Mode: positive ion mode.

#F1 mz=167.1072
55.0547,0.122 C4H7+|67.0545,0.136 C5H7+|73.0652,0.167 C4H9O+ (C6H6O lost)|74.0682,0.171|79.0544,0.262 C6H7+ (C4H8O2 lost)|81.0700,0.248 C6H9+ (C4H6O2 lost)|83.0495,0.177 C5H7O+ (C5H8O lost)|83.0858,0.114 C6H11+ (C4H4O2 lost)|85.0648,0.118 C5H9O+ (C5H6O lost)|89.0599,0.537|91.0634,0.115|93.0704,0.379 C7H9+ (C3H6O2 lost)|95.0495,0.150 C6H7O+ (C4H8O lost)|95.0857,0.131 C7H11+ (C3H4O2 lost)|97.0651,0.144 C6H9O+ (C4H6O lost)|105.0340,0.146 C7H5O+ (C3H10O lost)|107.0494,0.192 C7H7O+ (C3H8O lost)|107.0858,0.927 C8H11+ (C2H4O2 lost)|109.0652,0.545 C7H9O+ (C3H6O lost)|121.1010,0.482 C9H13+ (CH2O2 lost)|123.0806,0.187 C8H11O+ (C2H4O lost)|125.0966,0.173 C8H13O+ (C2H2O lost)|139.0506,0.168|149.0242,0.615|149.0965,0.526 C10H13O+ (H2O lost)|149.1336,0.154|151.0971,0.406|167.1068,1.000 precursor
Result: Likely formula C10H14O2 ([M+H]+, ion C10H15O2+). Estimated probability 0.85. The spectrum may be mixed. RT = 21.9 min Energy setting: 40.

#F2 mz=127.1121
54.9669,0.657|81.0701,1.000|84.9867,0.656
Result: Composition C8H15O+; not identified further. The spectrum may be mixed. RT = 21.9 min Energy setting: 40.

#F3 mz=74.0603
56.0498,0.038 C3H6N+ (H2O lost)|56.6773,0.012|57.0337,0.015 C3H5O+ (NH3 lost)|57.0451,0.013|59.0734,0.017|74.0602,1.000 precursor
Result: Likely formula C3H7NO ([M+H]+, ion C3H8NO+). Estimated probability 0.95. The spectrum may be mixed. RT = 21.8 min Energy setting: 40.
Candidates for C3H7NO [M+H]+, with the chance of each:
  Propanamide, CCC(N)=O (0.16)
  Aminoacetone, CC(=O)CN (0.09)
  N-Methylacetamide, CNC(C)=O (0.08)
  Isoxazolidine, C1CNOC1 (0.07)
  Oxazolidine, C1COCN1 (0.06)
  something else (0.54)

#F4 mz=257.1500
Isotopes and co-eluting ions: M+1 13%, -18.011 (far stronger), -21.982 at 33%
53.0611,0.141|55.9680,0.118|71.0067,0.122|95.0855,0.174 C7H11+|124.1127,0.245 C8H14N+|194.1186,0.339 C11H16NO2+ (CH5NO2 lost)|194.1369,0.171|240.1225,0.166|240.1477,0.246 C12H20N2O3+•|257.1494,1.000 precursor
Result: Ion formula probably C12H21N2O4+. Estimated probability 0.80. RT = 21.8 min Energy setting: 40.

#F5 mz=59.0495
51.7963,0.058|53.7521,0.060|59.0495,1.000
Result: Composition C3H7O+; not identified further. May be an in-source fragment. The spectrum may be mixed. RT = 21.9 min Energy setting: 40.

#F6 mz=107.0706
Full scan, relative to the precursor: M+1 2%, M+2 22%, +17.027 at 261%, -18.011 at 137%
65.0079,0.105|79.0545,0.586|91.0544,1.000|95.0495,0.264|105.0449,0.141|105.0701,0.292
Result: Composition C4H11O3+; not identified further. This scan alone may not settle the call. RT = 21.9 min Energy setting: 40.

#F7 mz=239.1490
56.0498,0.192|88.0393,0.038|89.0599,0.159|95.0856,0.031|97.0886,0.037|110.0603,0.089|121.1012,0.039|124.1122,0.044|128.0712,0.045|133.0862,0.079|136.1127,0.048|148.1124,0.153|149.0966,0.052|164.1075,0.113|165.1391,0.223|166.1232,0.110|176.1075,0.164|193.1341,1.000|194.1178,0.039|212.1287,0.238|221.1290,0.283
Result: Small ions: 166.1232 C10H16NO+, 165.1391 C10H17N2+, 164.1075 C10H14NO+, 133.0862 C6H13O3+, 110.0603 C6H8NO+, 89.0599 C4H9O2+, 56.0498 C3H6N+. The spectrum may be mixed. RT = 21.9 min Energy setting: 40.

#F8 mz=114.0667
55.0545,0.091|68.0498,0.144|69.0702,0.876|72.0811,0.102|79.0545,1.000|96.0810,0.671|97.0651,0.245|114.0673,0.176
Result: Composition C4H8N3O+; not identified further. The spectrum may be mixed. RT = 21.9 min Energy setting: 40.

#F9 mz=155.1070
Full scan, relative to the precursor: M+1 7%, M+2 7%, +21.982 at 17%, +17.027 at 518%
55.0546,0.314 C4H7+|57.0338,0.077 C3H5O+ (C6H10O lost)|67.0545,1.000 C5H7+ (C4H8O2 lost)|69.0339,0.099 C4H5O+ (C5H10O lost)|69.0700,0.091 C5H9+ (C4H6O2 lost)|71.0494,0.102 C4H7O+ (C5H8O lost)|81.0702,0.315 C6H9+ (C3H6O2 lost)|83.0494,0.413 C5H7O+ (C4H8O lost)|83.0856,0.129 C6H11+ (C3H4O2 lost)|85.0650,0.110 C5H9O+ (C4H6O lost)|85.0759,0.097|93.0700,0.126 C7H9+ (C2H6O2 lost)|95.0492,0.078 C6H7O+ (C3H8O lost)|95.0859,0.355 C7H11+ (C2H4O2 lost)|97.0649,0.111 C6H9O+ (C3H6O lost)|98.9843,0.137|99.0443,0.173 C5H7O2+ (C4H8 lost)|109.0651,0.143 C7H9O+ (C2H6O lost)|109.1015,0.735 C8H13+ (CH2O2 lost)|110.0965,0.090|111.0443,0.250 C6H7O2+ (C3H8 lost)|111.0811,0.088 C7H11O+ (C2H4O lost)|113.0603,0.238 C6H9O2+ (C3H6 lost)|114.0917,0.604|127.0758,0.197 C7H11O2+ (C2H4 lost)|137.0603,0.093|137.0965,0.125 C9H13O+ (H2O lost)|155.1067,0.175 precursor
Result: Likely formula C9H14O2 ([M+H]+, ion C9H15O2+). Estimated probability 0.90. RT = 21.9 min Energy setting: 40.

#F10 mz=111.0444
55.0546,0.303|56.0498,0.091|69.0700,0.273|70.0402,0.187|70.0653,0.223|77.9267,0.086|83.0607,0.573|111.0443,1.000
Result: Small ions: 70.0402 C2H4N3+, 55.0546 C4H7+. The spectrum may be mixed. RT = 21.9 min Energy setting: 40.

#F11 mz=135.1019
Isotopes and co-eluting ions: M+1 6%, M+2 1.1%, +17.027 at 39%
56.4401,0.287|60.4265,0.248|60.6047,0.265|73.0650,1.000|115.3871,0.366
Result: Composition C6H15O3+; not identified further. This scan alone may not settle the call. Much of the strong signal is not assigned to this ion. RT = 21.9 min Energy setting: 40.

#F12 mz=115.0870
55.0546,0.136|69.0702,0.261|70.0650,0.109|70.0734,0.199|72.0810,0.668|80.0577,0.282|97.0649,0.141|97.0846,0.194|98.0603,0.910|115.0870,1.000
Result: Losses from the precursor: NH3 to 98.0603, HNCO to 72.0810. Small ions: 98.0603 C5H8NO+, 72.0810 C4H10N+, 70.0650 C4H8N+, 69.0702 C5H9+, 55.0546 C4H7+. The spectrum may be mixed. RT = 21.9 min Energy setting: 40.

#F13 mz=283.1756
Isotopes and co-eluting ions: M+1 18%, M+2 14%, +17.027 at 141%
55.0546,0.064 C4H7+|56.0499,0.059|57.0702,0.068 C4H9+|87.0442,0.059 C4H7O2+|89.0600,1.000 C4H9O2+|95.0856,0.090 C7H11+|97.1019,0.063 C7H13+|133.0864,0.562 C6H13O3+|148.1121,0.062|165.1399,0.080|177.1127,0.164 C8H17O4+|193.1336,0.469|278.0360,0.065
Result: [M+H]+ of C12H26O7; probably Hexaethylene glycol, OCCOCCOCCOCCOCCOCCO or a near isomer. Class: Organooxygen compounds. Estimated probability 0.76. RT = 21.9 min Energy setting: 40.
Candidates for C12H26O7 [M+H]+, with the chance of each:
  Hexaethylene glycol, OCCOCCOCCOCCOCCOCCO (0.39)
  something else (0.61)

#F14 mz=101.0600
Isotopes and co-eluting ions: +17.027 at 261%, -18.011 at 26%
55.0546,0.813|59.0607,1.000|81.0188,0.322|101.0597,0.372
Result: Likely formula C5H8O2 ([M+H]+, ion C5H9O2+). RT = 21.9 min Energy setting: 40.

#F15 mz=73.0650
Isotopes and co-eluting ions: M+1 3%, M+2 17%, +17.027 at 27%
51.3113,0.032|55.0547,0.066 C4H7+ (H2O lost)|73.0650,1.000 precursor
Result: Likely formula C4H8O ([M+H]+, ion C4H9O+). This scan alone may not settle the call. Estimated probability 0.83. RT = 21.9 min Energy setting: 40.
Candidates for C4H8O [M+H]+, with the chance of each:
  Butanone, CCC(C)=O (0.48)
  2-methylpropanal, CC(C)C=O (0.16)
  something else (0.36)

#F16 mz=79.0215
61.0110,0.180 C2H5S+ (H2O lost)|62.0189,0.044|63.9981,0.534|79.0215,1.000 precursor
Result: [M+H]+ of C2H6OS; probably Dimethyl sulfoxide, C[S+](C)[O-] or a near isomer. Estimated probability 0.87. RT = 21.8 min Energy setting: 40.
Candidates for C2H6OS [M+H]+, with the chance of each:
  Dimethyl sulfoxide, C[S+](C)[O-] (0.45)
  something else (0.55)

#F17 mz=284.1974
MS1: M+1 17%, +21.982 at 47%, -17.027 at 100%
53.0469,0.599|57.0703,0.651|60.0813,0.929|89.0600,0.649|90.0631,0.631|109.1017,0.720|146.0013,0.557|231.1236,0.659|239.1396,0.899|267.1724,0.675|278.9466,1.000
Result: Ion formula probably C14H26N3O3+. RT = 21.9 min Energy setting: 40.

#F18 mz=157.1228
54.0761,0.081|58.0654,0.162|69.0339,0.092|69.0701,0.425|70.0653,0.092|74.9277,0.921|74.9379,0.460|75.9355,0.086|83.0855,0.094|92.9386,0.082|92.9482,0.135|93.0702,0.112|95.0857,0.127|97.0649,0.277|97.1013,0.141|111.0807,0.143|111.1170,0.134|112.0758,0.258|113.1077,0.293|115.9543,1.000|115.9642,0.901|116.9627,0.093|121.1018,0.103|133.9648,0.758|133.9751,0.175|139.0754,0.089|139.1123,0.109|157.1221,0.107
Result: Likely formula C9H16O2 ([M+H]+, ion C9H17O2+). Much of the strong signal is not assigned to this ion. The spectrum may be mixed. RT = 22.0 min Energy setting: 40.

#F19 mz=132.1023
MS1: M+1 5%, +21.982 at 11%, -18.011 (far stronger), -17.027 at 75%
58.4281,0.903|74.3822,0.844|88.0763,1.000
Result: Composition C6H14NO2+; not identified further. This scan alone may not settle the call. Much of the strong signal is not assigned to this ion. RT = 21.8 min Energy setting: 40.

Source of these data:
MS platform: Thermo Q Exactive HF-X Orbitrap
Run details: method: positive ion data-dependent MS/MS; run type: pooled QC; material: Blood (serum); chromatography: HILIC; SeQuant ZIC- pHILIC (150 x 2.1mm,5um)
Data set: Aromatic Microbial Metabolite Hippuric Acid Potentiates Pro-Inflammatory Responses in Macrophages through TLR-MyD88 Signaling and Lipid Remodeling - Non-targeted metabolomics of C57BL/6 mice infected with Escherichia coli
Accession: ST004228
